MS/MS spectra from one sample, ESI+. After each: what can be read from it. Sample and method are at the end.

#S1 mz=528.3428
Weak, below 5%: 104.107 [C5H14NO+] / 458.152 / 485.263. Medium, 5-30%: 511.191. Strong, above 30% of base peak: 469.267 [C23H43NaO6P+] / 528.343 [C26H52NNaO6P+ precursor].
Call: Best ion formula, uncertain: C26H52NNaO6P+. Another ion of the same compound would help confirm this. RT = 127 s

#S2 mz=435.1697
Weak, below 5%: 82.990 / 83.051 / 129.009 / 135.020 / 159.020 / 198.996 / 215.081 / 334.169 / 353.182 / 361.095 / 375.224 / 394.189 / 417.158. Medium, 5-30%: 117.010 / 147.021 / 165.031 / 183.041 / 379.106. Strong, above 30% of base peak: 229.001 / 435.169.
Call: C19H33O7P2+; most likely C19H32O7P2 as [M+H]+. No structure assigned. RT = 111 s

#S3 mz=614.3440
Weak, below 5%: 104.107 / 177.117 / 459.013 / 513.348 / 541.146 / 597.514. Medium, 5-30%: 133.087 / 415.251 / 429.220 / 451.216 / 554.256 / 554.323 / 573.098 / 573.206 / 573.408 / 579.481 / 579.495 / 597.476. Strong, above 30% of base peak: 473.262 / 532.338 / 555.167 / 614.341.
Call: Precursor loses C2H4O2 to 554.323. Fragments with one fitting formula: 133.087 C6H13O3+. Formula: undetermined. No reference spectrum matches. RT = 124 s

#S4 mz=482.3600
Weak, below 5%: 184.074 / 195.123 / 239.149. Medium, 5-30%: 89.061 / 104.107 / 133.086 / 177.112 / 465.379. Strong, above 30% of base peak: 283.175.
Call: Best ion formula, uncertain: C24H53NO6P+. RT = 119 s

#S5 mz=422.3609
Weak, below 5%: 107.085 / 135.115 / 147.117 / 149.129 / 161.132 / 175.148 / 189.165 / 215.180 / 229.194 / 239.155 / 241.194 / 253.198 / 255.213 / 267.208 / 269.228 / 281.225 / 297.255. Medium, 5-30%: 113.096 [C7H13O+] / 187.148 [C14H19+] / 201.162 / 405.338 [C26H45O3+] / 422.364 [C26H48NO3+ precursor]. Strong, above 30% of base peak: 351.306 [C26H39+] / 363.251 / 369.316 [C26H41O+] / 387.328 [C26H43O2+].
Call: Best ion formula, uncertain: C26H48NO3+. Likely class: Steroids and steroid derivatives. RT = 96 s

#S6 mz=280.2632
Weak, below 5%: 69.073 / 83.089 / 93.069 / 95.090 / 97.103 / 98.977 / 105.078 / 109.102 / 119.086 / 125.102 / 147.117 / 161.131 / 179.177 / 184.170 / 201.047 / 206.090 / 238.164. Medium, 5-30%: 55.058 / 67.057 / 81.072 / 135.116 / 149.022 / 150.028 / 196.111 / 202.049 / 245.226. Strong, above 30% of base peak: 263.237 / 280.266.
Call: Precursor loses NH3 to 263.237, H2O + NH3 to 245.226. Fragments with one fitting formula: 135.116 C10H15+, 109.102 C8H13+. Formula: undetermined. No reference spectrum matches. RT = 126 s

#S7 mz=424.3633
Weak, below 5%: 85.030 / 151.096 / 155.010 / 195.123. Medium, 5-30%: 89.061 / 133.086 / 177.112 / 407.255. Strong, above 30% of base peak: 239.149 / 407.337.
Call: Precursor loses NH3 to 407.337. Fragments with one fitting formula: 133.086 C6H13O3+. Often a marker: 133.086 (polyethylene glycol unit); isomers are possible. Formula: undetermined. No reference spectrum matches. RT = 98 s

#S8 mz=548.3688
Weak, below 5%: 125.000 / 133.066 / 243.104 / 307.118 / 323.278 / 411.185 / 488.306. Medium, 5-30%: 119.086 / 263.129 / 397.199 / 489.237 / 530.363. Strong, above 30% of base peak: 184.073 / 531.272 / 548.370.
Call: Ion formula C28H55NO7P+; adduct and structure open. RT = 112 s

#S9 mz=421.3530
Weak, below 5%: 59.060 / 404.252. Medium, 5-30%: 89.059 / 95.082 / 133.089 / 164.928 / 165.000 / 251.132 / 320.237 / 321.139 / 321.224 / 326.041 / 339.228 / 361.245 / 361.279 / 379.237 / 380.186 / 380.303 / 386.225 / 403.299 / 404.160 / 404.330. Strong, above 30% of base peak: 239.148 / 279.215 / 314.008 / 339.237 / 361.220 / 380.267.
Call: Best ion formula, uncertain: C23H49O6+. This scan alone may not settle the call. RT = 127 s

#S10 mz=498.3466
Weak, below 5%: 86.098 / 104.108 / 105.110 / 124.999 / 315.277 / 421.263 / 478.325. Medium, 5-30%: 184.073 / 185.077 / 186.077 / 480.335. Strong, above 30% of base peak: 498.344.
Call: Ion formula C24H51NO7P+; adduct and structure open. What was isolated is the M+2 isotope of that ion. RT = 99 s

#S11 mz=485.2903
Weak, below 5%: 89.060 / 161.131 / 197.159 / 208.183 / 235.198 / 425.174 / 425.194 / 425.232 [C26H33O5+]. Medium, 5-30%: 91.051 / 111.088 / 137.104 / 149.093 / 159.122 / 189.160 / 286.186 / 319.200 / 339.292 / 384.225 / 404.366 / 412.118 / 425.254 / 432.352 / 432.367 / 441.241 / 450.365 / 467.277 [C29H39O5+] / 468.385. Strong, above 30% of base peak: 133.102 [C10H13+].
Call: [M+H]+ of C29H40O6, probably CCCc1ccc(C2OC(C(O)CO)C3OC(c4ccc(CCC)cc4)OC(CCC)C3O2)cc1. RT = 114 s.
Chance of each structure for C29H40O6 [M+H]+: CCCc1ccc(C2OC(C(O)CO)C3OC(c4ccc(CCC)cc4)OC(CCC)C3O2)cc1: 0.81 | not listed: 0.19

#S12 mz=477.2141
Weak, below 5%: 147.021 [C5H8O3P+] / 159.022 / 417.156 / 434.240. Medium, 5-30%: 117.011 / 165.031 [C5H10O4P+] / 183.042 / 379.107 [C15H25O7P2+]. Strong, above 30% of base peak: 229.001 [C5H11O6P2+] / 435.169 [C19H33O7P2+] / 477.216 [C22H39O7P2+ precursor].
Call: Best ion formula, uncertain: C22H39O7P2+. Likely class: Benzene and substituted derivatives. RT = 96 s

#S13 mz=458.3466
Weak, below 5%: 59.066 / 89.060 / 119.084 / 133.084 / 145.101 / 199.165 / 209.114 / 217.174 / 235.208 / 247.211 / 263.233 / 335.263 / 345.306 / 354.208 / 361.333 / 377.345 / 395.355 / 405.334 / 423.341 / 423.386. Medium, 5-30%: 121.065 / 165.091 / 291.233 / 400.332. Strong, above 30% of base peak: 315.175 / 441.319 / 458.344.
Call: Precursor loses NH3 to 441.319. Fragments with one fitting formula: 89.060 C4H9O2+. Formula: undetermined. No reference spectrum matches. RT = 94 s

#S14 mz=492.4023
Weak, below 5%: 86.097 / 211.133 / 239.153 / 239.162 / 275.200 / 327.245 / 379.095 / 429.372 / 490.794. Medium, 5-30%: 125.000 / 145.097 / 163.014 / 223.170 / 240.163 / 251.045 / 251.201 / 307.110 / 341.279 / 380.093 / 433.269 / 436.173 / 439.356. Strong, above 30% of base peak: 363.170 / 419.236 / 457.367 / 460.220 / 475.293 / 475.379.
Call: Precursor loses H2O + NH3 to 457.367. Fragments with one fitting formula: 145.097 C6H13N2O2+. Formula: undetermined. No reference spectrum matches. RT = 127 s

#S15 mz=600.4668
Weak, below 5%: 89.061 / 133.086 [C6H13O3+] / 177.112 [C8H17O4+] / 221.137 / 257.248 [C16H33O2+] / 265.169 / 301.275 [C18H37O3+] / 309.185 / 327.202 [C14H31O8+] / 371.226 [C16H35O9+] / 437.205 / 459.251 / 598.554. Medium, 5-30%: 415.255 [C18H39O10+] / 518.320 / 583.440 [C30H63O10+]. Strong, above 30% of base peak: 600.467 [C30H66NO10+ precursor].
Call: Tentatively Polidocanol, CCCCCCCCCCCCOCCOCCOCCOCCOCCOCCOCCOCCOCCO or a related isomer (C30H62O10, [M+NH4]+). Likely class: Organooxygen compounds. RT = 97 s.
Chance of each structure for C30H62O10 [M+NH4]+: Polidocanol, CCCCCCCCCCCCOCCOCCOCCOCCOCCOCCOCCOCCOCCO: 0.65 | CCCCCCCCCCC(C)OCCOCCOCCOCCOCCOCCOCCOCCOCCO (in silico): 0.03 | not listed: 0.32

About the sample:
Organism: Homo sapiens
This injection: clinical group: Sudden Infant Death Syndrome; method: positive mode; material: postmortem serum
Title: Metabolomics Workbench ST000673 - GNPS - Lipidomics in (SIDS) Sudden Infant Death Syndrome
